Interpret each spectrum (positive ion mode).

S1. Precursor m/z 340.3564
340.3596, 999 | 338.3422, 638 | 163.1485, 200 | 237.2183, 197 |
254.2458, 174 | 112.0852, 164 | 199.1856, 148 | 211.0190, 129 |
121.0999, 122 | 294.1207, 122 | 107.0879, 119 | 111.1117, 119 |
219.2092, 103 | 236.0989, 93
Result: Ion formula probably C22H46NO+. This scan alone may not settle the call. RT 6.3 min.

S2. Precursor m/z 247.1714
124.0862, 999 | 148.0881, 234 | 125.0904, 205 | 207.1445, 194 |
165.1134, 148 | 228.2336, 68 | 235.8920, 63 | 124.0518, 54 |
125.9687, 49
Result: Ion formula probably C16H23O2+. This scan alone may not settle the call. Much of the strong signal is not assigned to this ion. RT 6.4 min.

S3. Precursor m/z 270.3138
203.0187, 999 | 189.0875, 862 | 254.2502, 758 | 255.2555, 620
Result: Ion formula probably C18H40N+. This scan alone may not settle the call. RT 6.8 min.

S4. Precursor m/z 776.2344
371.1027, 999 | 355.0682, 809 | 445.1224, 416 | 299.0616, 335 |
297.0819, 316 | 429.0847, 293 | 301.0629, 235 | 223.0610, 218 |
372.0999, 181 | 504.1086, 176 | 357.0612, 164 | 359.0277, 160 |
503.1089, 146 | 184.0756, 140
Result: Likely siloxane background ion. This scan alone may not settle the call. RT 6.4 min.

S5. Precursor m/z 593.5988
327.3386, 999 = C20H43N2O+ | 593.6011, 734 = C38H77N2O2+ precursor | 310.3090, 552 = C20H40NO+ | 309.3235, 357 = C20H41N2+ |
311.3218, 147 | 355.3641, 102 | 328.3414, 100 | 475.1939, 95 |
505.9241, 92 | 427.9714, 90 | 87.0556, 85 = C3H7N2O+ | 311.2909, 72 = C20H39O2+ |
590.3401, 72 | 312.3245, 70
Result: Tentatively CCCCCCCCCCCCCCCCCC(=O)NCCNC(=O)CCCCCCCCCCCCCCCCC or a related isomer (C38H76N2O2, [M+H]+). RT 6.3 min.
Ranked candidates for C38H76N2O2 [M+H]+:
CCCCCCCCCCCCCCCCCC(=O)NCCNC(=O)CCCCCCCCCCCCCCCCC 0.59
other 0.41

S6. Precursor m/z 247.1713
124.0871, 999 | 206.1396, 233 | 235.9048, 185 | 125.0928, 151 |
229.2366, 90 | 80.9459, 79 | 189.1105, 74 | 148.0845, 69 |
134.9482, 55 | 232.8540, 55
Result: Ion formula probably C16H23O2+. This scan alone may not settle the call. RT 6.7 min.

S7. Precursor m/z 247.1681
124.0885, 999 = C6H10N3+ | 197.1228, 387 | 206.1375, 136 | 232.8775, 133 |
148.0915, 115 | 189.0821, 90 | 207.1342, 87 = C9H15N6+ | 125.0918, 81 |
247.1657, 78 = C12H19N6+ precursor | 160.0909, 75 | 125.9653, 55
Result: Ion formula probably C12H19N6+. This scan alone may not settle the call. RT 6.8 min.

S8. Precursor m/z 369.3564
369.3519, 999 = C27H45+ precursor | 147.1167, 127 = C11H15+ | 366.9430, 122 | 215.1774, 104 = C16H23+ |
83.0874, 93 = C6H11+ | 177.1621, 93 = C13H21+ | 257.2262, 91 = C19H29+ | 95.0868, 83 = C7H11+ |
96.0851, 70 | 324.3311, 70 | 367.3313, 70 | 109.0992, 67 |
135.1167, 67 = C10H15+ | 261.2585, 65 = C19H33+
Result: Ion formula probably C27H45+. This scan alone may not settle the call. RT 6.7 min.

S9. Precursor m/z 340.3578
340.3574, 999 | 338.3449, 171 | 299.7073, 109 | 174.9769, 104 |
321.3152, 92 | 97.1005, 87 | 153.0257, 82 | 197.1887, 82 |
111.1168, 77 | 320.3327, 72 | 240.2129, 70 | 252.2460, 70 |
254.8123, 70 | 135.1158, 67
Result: Ion formula probably C22H46NO+. This scan alone may not settle the call. RT 6.4 min.

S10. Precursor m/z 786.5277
184.0744, 999 | 124.0872, 297 | 663.4575, 143 = C35H68O9P+ | 607.3861, 122 |
664.4595, 113 | 784.5782, 41 | 122.0995, 40 | 552.3350, 40 = C26H51NO9P+ |
551.3305, 39 | 651.8560, 39 | 123.0943, 38 | 185.0753, 38 |
638.4589, 37 | 665.4604, 33
Result: Ion formula probably C42H77NO10P+. This scan alone may not settle the call. RT 6.3 min.

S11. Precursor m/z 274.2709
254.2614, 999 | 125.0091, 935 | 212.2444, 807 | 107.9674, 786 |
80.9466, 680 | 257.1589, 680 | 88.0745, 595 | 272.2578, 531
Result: Ion formula probably C16H36NO2+. This scan alone may not settle the call. RT 6.5 min.

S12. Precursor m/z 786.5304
184.0727, 999 = C5H15NO4P+ | 663.4674, 135 | 124.0873, 122 | 607.3859, 53 |
185.0786, 44 | 551.3300, 43 = C27H52O9P+ | 664.4309, 32 | 664.4684, 32 |
608.3890, 31 | 123.0945, 30 | 439.2033, 30 | 525.3735, 28 |
784.5758, 28 | 664.6541, 26
Result: Ion formula probably C42H77NO10P+. This scan alone may not settle the call. RT 6.3 min.

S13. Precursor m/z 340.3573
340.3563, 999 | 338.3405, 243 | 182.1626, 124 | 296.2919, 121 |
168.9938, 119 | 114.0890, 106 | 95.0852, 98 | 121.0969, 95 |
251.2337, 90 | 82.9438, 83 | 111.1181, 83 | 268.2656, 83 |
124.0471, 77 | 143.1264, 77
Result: Ion formula probably C22H46NO+. This scan alone may not settle the call. RT 6.4 min.

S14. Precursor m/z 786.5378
184.0737, 999 | 124.0885, 117 | 663.4717, 102 = C39H68O6P+ | 124.9990, 65 = C2H6O4P+ |
608.4057, 56 = C34H59NO6P+ | 125.0866, 47 | 185.0816, 45 = C9H13O4+ | 607.3889, 37 |
111.8995, 35 | 664.4708, 32 | 524.3633, 24 | 451.1633, 22 |
327.1350, 21 | 484.3723, 21
Result: Ion formula probably C42H77NO10P+. This scan alone may not settle the call. RT 6.3 min.

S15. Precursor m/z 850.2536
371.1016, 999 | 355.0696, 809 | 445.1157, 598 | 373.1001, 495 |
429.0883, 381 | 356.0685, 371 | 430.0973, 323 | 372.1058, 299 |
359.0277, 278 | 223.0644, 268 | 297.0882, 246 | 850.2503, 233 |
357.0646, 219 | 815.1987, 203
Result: Likely siloxane background ion. This scan alone may not settle the call. RT 6.8 min.

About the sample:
Organism or sample type: Homo sapiens
MS platform: maXis
Preparation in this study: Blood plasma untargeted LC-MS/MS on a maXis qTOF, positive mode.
This injection: treatment: probe drugs (omeprazole, dextromethorphan, caffeine, midazolam); method: LC-MS/MS positive mode maXis; clinical group: before antibiotics; material: blood plasma; time: 300 min after dosing
Study: INN - Drug Metabolism Blood
